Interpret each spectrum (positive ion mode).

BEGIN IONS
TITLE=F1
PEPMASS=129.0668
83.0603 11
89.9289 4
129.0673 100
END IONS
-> Ion formula C5H9N2O2+; adduct and structure open. This scan alone may not settle the call. Estimated probability 0.94. tR 2.8 min.
Assigned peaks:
83.0603 C4H7N2+ loss of CH2O2
129.0673 precursor
Structure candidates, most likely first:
30% Glutamine, NC(=O)CCC(N)C(=O)O as [M+H-H2O]+
14% 2-Amino-4-cyanobutanoic acid, N#CCCC(N)C(=O)O as [M+H]+
5% 5-amino-3,4-dihydro-2H-pyrrole-2-carboxylic acid, NC1=NC(C(=O)O)CC1 as [M+H]+
51% something else

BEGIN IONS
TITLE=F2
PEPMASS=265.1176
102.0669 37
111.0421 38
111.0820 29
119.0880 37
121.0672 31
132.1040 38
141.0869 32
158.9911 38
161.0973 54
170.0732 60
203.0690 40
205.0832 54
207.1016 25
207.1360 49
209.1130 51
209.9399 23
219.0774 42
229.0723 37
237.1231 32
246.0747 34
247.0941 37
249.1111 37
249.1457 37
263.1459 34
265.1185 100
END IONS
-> Ion formula C11H18N2NaO4+; adduct and structure open. Another ion of the same compound would help confirm this. tR 2.4 min.

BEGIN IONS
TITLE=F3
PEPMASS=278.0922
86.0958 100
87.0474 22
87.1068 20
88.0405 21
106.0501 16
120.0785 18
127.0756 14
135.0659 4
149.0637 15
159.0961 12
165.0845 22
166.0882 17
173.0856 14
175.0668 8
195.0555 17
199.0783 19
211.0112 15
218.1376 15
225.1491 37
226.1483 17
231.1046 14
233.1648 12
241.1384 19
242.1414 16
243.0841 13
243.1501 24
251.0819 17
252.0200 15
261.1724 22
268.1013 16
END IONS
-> Mass differences fit HCN to 251.0819. Fragments with one fitting formula: 88.0405 C3H6NO2+, 86.0958 C5H12N+. tR 2.5 min.

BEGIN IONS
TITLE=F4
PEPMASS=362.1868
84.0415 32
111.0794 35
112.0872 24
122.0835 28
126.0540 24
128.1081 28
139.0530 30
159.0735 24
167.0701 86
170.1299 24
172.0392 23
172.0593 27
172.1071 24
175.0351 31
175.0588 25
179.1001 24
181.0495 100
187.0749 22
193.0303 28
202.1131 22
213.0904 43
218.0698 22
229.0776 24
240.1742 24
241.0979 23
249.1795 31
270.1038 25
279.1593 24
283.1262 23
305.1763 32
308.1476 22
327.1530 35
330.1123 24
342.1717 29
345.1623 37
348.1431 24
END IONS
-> Ranked ion formulas (unconfirmed): C17H29N3NaO2S+ 0.09. Mass differences fit NH3 to 345.1623, H2O + NH3 to 327.1530. tR 2.1 min.

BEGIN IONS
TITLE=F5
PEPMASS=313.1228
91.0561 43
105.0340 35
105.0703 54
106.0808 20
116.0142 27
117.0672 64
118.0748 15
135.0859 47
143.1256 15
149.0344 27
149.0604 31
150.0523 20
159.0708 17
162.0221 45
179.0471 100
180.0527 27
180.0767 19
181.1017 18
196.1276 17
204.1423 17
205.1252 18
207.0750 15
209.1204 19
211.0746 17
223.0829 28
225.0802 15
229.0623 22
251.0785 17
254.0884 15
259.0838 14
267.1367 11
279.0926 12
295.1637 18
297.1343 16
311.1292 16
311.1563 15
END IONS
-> C14H21N2O4S+; most likely C14H20N2O4S as [M+H]+. No structure assigned. This scan alone may not settle the call. Estimated probability 0.91. tR 2.3 min.
Assigned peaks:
105.0340 C7H5O+
105.0703 C8H9+
117.0672 C4H9N2O2+ loss of C10H12O2S
149.0344 C7H5N2O2+ loss of C7H16O2S
149.0604 C9H9O2+ loss of C5H12N2O2S
162.0221 C5H8NO3S+ loss of C9H13NO
181.1017 C6H17N2O2S+ loss of C8H4O2
207.0750 C10H11N2O3+ loss of C4H10OS
229.0623 C9H13N2O3S+ loss of C5H8O
267.1367 C13H19N2O4+ loss of CH2S

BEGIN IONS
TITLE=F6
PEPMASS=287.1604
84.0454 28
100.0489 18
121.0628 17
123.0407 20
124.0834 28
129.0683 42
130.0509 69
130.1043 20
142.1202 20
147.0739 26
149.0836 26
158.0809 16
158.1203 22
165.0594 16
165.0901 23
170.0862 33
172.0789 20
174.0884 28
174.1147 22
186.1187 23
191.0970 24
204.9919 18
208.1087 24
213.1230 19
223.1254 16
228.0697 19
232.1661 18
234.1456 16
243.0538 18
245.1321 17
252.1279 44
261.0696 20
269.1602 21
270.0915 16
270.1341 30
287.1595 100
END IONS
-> Ion formula C13H23N2O5+; adduct and structure open. This scan alone may not settle the call. tR 2.4 min.

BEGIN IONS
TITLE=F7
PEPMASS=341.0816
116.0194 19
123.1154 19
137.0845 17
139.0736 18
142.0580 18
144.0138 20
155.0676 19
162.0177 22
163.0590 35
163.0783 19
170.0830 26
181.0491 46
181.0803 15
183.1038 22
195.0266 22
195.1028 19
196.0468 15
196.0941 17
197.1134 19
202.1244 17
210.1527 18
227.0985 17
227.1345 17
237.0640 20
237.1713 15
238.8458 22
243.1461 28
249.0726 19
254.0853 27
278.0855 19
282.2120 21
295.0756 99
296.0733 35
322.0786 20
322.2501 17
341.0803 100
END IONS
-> Mass differences fit CH2O2 to 295.0756, C6H10O4 to 195.0266. tR 2.5 min.

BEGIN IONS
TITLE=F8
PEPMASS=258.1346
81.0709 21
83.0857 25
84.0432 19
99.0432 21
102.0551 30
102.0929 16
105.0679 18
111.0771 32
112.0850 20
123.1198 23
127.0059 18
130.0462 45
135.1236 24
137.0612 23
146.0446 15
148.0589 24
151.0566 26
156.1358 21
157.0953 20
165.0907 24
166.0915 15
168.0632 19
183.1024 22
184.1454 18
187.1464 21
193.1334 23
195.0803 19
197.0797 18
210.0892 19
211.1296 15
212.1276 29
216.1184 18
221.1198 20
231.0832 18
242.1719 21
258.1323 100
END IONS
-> Ion formula C12H20NO5+; adduct and structure open. This scan alone may not settle the call. tR 2.3 min.

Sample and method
Source: Homo sapiens
Acquired on: maXis
Time: Week 10
Method: reverse phase C18, positive ESI, Maxis Impact II
Material: skin swab, armpit
Clinical group: healthy
Project: Lululemon clothes study
